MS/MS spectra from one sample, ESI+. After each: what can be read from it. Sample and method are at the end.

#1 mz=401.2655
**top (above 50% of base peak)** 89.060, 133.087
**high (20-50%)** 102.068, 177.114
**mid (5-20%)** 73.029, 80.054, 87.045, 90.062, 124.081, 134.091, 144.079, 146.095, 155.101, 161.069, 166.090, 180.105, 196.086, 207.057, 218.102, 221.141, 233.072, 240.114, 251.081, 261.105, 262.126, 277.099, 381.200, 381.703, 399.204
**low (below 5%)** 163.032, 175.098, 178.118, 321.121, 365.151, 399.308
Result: Candidate ion formulas, none certain: C20H37N2O6+ (65% of fragment height). Low-mass fragments fit 89.060 C4H9O2+, 87.045 C4H7O2+, 73.029 C3H5O2+. Eluted at 3.6 min.

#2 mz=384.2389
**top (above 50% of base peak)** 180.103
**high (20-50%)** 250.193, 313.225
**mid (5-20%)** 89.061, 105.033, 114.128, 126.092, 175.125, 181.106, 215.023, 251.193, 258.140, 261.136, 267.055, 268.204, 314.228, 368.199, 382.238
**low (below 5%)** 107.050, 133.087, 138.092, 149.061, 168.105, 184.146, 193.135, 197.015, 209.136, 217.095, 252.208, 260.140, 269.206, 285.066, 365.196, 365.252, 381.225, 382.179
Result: Low-mass fragments fit 114.128 C7H16N+, 89.061 C4H9O2+. Eluted at 3.7 min.

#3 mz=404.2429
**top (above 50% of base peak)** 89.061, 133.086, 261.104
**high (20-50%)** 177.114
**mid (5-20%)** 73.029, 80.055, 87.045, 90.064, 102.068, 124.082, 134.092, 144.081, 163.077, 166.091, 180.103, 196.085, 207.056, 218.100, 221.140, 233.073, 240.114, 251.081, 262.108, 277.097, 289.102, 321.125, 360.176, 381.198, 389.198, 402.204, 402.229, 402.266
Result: Low-mass fragments fit 89.061 C4H9O2+, 87.045 C4H7O2+, 73.029 C3H5O2+. Eluted at 3.6 min.

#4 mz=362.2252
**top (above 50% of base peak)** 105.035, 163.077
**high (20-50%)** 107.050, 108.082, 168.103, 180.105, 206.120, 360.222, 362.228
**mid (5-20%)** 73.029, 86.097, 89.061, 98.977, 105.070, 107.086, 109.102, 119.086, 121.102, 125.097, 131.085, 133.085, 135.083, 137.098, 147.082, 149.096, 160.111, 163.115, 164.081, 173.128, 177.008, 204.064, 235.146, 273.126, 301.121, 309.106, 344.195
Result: Low-mass fragments fit 137.098 C9H13O+, 121.102 C9H13+, 109.102 C8H13+, 108.082 C7H10N+, 107.086 C8H11+, 105.070 C8H9+, 89.061 C4H9O2+, 86.097 C5H12N+, 73.029 C3H5O2+. Eluted at 3.6 min.

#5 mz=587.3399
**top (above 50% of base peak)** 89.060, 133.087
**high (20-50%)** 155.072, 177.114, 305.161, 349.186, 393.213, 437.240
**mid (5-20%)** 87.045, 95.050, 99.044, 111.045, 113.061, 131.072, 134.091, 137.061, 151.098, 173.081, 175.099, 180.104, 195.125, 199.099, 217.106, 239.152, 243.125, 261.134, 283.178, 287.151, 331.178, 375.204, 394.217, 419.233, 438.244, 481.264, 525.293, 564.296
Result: Low-mass fragments fit 89.060 C4H9O2+, 87.045 C4H7O2+. Eluted at 3.8 min.

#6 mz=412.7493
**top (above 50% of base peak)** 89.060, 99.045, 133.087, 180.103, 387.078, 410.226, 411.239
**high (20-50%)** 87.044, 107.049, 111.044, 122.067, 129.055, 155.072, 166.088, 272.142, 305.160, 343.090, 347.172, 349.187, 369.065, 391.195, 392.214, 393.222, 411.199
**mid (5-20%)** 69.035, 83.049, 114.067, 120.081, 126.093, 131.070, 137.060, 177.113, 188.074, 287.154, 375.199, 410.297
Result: Low-mass fragments fit 126.093 C7H12NO+, 89.060 C4H9O2+, 87.044 C4H7O2+. Eluted at 3.6 min.

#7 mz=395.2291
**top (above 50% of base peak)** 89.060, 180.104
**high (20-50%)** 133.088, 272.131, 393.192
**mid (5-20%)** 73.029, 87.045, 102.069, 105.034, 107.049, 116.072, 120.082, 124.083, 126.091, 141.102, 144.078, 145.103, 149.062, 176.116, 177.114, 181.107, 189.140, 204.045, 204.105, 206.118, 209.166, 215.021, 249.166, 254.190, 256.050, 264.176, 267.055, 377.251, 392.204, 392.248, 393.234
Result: Low-mass fragments fit 116.072 C5H10NO2+, 89.060 C4H9O2+, 87.045 C4H7O2+, 73.029 C3H5O2+. Eluted at 3.7 min.

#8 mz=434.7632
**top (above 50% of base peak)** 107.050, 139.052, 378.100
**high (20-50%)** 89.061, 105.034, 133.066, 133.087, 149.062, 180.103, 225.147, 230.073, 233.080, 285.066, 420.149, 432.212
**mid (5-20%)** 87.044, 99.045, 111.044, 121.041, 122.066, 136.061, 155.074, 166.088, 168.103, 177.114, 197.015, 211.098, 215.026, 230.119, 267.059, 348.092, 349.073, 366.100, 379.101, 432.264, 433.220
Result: Low-mass fragments fit 99.045 C5H7O2+, 89.061 C4H9O2+, 87.044 C4H7O2+. Eluted at 3.7 min.

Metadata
Source: Homo sapiens
MS platform: impact
Sample: clinical group: type 1 diabetes; material: feces; extract: methanol-water (1:1); method: C18 reverse phase, positive ESI, Bruker Maxis Impact
Study: SEED Grants - - Fecal
Keywords: GNPS, SEED Grants, Metabolomics, Fecal
